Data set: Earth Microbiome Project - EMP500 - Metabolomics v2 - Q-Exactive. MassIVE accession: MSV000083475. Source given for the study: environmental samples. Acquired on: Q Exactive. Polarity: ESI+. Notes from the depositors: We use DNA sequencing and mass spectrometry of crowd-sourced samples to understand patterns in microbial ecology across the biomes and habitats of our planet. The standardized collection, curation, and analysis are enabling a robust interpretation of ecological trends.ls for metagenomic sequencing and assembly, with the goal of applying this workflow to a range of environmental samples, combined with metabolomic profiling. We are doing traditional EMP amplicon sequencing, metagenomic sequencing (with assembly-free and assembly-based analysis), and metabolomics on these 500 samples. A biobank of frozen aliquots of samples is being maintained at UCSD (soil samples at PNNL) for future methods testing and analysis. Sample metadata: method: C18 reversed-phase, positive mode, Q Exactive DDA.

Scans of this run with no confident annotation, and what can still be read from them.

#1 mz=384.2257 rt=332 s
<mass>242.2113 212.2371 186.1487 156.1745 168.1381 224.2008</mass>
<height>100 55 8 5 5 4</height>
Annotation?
By mass alone: 156.1745 C10H22N+. Formula candidates: C20H31N3NaO3+ (score 0.09, explains 100%). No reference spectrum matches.

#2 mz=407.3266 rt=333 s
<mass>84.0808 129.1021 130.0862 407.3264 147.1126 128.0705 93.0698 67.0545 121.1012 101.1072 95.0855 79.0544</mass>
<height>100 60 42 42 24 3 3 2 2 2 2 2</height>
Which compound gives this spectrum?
Main product ions: 147.1126 C6H15N2O2+, 130.0862 C6H12NO2+, 129.1021 C6H13N2O+, 84.0808 C5H10N+. Ion C24H43N2O3+, likely [M+H]+ of C24H42N2O3; structure open.

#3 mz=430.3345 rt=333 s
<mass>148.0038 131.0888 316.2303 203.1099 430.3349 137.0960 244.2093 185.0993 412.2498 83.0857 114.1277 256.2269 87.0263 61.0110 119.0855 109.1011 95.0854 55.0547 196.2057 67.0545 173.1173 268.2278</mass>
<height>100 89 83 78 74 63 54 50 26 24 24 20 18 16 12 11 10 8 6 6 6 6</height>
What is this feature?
By mass alone: 137.0960 C9H13O+, 119.0855 C9H11+, 114.1277 C7H16N+, 109.1011 C8H13+, 83.0857 C6H11+. No confident formula. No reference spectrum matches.

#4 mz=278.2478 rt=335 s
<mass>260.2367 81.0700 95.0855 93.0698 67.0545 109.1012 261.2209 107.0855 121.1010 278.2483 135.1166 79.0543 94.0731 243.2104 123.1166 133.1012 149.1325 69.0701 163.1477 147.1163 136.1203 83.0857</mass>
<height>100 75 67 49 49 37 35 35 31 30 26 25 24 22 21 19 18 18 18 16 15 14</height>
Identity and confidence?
Neutral losses: NH3 to 261.2209, H2O to 260.2367, H2O + NH3 to 243.2104. Fragment formulas: 260.2367 C18H30N+, 95.0855 C7H11+, 81.0700 C6H9+. A weak lead: FA 18:3 amide, C18H31NO, [M+H]+.

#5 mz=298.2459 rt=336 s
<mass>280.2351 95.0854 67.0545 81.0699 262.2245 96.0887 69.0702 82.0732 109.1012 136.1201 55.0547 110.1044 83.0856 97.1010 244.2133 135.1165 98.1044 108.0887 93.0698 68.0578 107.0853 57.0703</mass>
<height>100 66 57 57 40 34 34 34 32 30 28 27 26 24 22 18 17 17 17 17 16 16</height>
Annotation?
Neutral losses: H2O to 280.2351, 2 H2O to 262.2245, 3 H2O to 244.2133. By mass alone: 95.0854 C7H11+, 81.0699 C6H9+, 69.0702 C5H9+, 67.0545 C5H7+, 55.0547 C4H7+. No confident formula. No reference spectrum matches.

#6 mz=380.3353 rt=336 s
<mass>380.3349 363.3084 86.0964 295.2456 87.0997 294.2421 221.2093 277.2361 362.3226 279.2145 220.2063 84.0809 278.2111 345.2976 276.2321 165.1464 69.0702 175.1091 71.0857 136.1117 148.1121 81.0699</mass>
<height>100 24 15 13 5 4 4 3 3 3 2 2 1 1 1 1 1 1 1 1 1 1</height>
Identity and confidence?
Neutral losses: NH3 to 363.3084. By mass alone: 86.0964 C5H12N+, 84.0809 C5H10N+, 69.0702 C5H9+. No confident formula. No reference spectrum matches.

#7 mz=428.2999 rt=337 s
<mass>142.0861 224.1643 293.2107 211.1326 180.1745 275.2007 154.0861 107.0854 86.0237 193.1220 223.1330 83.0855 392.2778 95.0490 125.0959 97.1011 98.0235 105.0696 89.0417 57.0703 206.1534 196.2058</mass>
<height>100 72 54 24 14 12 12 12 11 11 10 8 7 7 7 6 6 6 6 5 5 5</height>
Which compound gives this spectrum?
Fragment formulas: 293.2107 C18H29O3+, 224.1643 C13H22NO2+, 211.1326 C12H19O3+, 180.1745 C12H22N+, 154.0861 C8H12NO2+, 142.0861 C7H12NO2+. Ion formula probably C23H42NO6+.

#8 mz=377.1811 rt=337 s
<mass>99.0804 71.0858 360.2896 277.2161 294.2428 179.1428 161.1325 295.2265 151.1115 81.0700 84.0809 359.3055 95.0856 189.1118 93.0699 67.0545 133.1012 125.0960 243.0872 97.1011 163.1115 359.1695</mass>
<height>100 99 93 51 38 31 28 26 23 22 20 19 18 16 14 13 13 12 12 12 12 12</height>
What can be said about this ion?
Neutral losses: H2O to 359.1695. By mass alone: 161.1325 C12H17+, 151.1115 C10H15O+, 99.0804 C6H11O+, 81.0700 C6H9+, 71.0858 C5H11+. No confident formula. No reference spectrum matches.

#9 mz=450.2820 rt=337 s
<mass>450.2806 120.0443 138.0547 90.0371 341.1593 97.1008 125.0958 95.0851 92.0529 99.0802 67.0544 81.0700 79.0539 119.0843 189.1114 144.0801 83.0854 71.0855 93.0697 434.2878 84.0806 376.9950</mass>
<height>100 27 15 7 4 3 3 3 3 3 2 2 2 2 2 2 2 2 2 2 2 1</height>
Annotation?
By mass alone: 138.0547 C7H8NO2+, 125.0958 C8H13O+, 99.0802 C6H11O+, 97.1008 C7H13+, 95.0851 C7H11+. No confident formula. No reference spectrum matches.

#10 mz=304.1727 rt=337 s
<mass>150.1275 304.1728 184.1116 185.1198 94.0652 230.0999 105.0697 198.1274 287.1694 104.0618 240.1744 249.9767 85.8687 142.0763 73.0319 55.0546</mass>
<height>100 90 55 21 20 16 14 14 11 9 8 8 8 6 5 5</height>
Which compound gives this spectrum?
Formula candidates: C18H26NOS+ (score 0.75, explains 83%). If right, neutral C18H25NOS, [M+H]+. If C18H26NOS+: fragment formulas: 184.1116 C13H14N+, 150.1275 C10H16N+, 94.0652 C6H8N+. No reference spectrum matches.

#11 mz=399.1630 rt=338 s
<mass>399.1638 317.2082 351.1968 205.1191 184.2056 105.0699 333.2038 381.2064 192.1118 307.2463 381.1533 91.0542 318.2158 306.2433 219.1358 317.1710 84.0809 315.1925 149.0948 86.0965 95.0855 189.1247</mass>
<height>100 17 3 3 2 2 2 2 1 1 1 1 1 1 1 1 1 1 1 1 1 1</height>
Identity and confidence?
By mass alone: 105.0699 C8H9+, 91.0542 C7H7+, 84.0809 C5H10N+. No confident formula. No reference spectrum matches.

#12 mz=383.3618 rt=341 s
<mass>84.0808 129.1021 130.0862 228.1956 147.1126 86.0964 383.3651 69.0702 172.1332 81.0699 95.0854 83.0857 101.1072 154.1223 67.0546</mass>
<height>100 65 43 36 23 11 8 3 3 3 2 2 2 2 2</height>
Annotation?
By mass alone: 147.1126 C6H15N2O2+, 130.0862 C6H12NO2+, 129.1021 C6H13N2O+, 86.0964 C5H12N+, 84.0808 C5H10N+. Formula candidates: C23H47N2O2+ (score 0.23, explains 96%). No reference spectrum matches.

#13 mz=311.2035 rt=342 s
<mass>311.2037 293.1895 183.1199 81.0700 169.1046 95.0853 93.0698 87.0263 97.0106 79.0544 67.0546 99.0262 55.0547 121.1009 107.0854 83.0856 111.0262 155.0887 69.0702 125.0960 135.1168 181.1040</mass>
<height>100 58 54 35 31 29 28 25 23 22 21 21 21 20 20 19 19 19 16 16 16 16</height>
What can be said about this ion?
By mass alone: 95.0853 C7H11+, 93.0698 C7H9+, 81.0700 C6H9+, 79.0544 C6H7+, 67.0546 C5H7+. No confident formula. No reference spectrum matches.

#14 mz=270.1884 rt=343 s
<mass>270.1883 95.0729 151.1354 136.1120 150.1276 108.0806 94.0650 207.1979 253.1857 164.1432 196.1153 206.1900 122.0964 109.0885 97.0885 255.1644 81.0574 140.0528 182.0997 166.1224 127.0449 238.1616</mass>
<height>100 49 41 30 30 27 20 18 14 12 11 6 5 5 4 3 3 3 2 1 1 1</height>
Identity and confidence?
By mass alone: 164.1432 C11H18N+, 150.1276 C10H16N+, 136.1120 C9H14N+, 108.0806 C7H10N+, 94.0650 C6H8N+. Formula candidates: C15H28NOS+ (score 0.89, explains 100%). If right, neutral C15H27NOS, [M+H]+. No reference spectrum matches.

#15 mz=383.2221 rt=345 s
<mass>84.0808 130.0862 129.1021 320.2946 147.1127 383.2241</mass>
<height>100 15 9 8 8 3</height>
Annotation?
By mass alone: 147.1127 C6H15N2O2+, 130.0862 C6H12NO2+, 129.1021 C6H13N2O+, 84.0808 C5H10N+. Formula candidates: C17H31N6O2S+ (score 0.29, explains 87%). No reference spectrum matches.

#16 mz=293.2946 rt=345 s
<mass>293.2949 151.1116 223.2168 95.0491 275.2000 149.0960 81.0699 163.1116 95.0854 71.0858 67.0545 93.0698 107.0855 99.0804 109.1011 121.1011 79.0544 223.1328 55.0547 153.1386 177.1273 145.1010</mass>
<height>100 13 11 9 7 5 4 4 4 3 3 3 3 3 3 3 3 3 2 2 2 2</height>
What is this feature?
By mass alone: 95.0854 C7H11+, 93.0698 C7H9+, 81.0699 C6H9+, 71.0858 C5H11+, 67.0545 C5H7+. No confident formula. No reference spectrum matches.

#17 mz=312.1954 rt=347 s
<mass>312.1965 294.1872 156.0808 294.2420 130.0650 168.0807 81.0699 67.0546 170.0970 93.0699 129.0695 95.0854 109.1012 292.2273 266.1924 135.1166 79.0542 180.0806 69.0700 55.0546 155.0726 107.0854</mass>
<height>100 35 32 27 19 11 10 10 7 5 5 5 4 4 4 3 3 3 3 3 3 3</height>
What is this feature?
The ion is C20H26NO2+.

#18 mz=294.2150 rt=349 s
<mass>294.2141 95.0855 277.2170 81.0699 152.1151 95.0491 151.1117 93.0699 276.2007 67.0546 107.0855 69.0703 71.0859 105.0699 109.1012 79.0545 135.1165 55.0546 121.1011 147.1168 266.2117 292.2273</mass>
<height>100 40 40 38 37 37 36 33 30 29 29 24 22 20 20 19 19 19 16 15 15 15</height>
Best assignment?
By mass alone: 95.0855 C7H11+, 93.0699 C7H9+, 81.0699 C6H9+, 69.0703 C5H9+, 67.0546 C5H7+. No confident formula. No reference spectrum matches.

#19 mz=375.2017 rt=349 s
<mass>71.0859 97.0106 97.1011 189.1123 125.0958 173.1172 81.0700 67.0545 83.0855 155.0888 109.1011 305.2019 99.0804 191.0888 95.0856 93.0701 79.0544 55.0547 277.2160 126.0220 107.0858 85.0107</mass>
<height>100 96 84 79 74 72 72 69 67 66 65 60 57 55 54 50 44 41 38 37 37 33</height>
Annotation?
By mass alone: 173.1172 C9H17O3+, 125.0958 C8H13O+, 97.1011 C7H13+, 81.0700 C6H9+, 71.0859 C5H11+. No confident formula. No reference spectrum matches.

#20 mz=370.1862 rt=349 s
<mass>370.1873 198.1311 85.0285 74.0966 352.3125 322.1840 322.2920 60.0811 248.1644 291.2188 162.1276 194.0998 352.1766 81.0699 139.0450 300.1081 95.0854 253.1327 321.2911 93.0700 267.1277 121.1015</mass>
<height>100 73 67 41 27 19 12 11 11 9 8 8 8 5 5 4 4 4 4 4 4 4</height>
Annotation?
Neutral losses: H2O to 352.1766, CH4S to 322.1840. By mass alone: 162.1276 C11H16N+, 85.0285 C4H5O2+, 81.0699 C6H9+, 74.0966 C4H12N+, 60.0811 C3H10N+. No confident formula. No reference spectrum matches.

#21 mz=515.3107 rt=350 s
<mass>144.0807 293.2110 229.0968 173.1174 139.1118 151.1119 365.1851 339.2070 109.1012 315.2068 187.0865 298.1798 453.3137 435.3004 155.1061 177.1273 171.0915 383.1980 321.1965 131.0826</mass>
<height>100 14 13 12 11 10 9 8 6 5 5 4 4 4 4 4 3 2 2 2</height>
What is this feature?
Fragment formulas: 293.2110 C18H29O3+, 144.0807 C10H10N+. Ion formula probably C29H43N2O6+.

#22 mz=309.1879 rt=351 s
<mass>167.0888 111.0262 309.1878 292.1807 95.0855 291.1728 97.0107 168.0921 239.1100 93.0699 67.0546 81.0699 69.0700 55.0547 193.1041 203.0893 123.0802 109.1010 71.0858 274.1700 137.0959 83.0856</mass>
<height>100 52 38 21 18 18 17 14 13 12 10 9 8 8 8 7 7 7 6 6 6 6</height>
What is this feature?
Peaks explained: 239.1100 C13H19O2S+, 167.0888 C10H15S+, 111.0262 C6H7S+, 97.0107 C5H5S+, 95.0855 C7H11+, 93.0699 C7H9+. Ion formula probably C18H29O2S+.
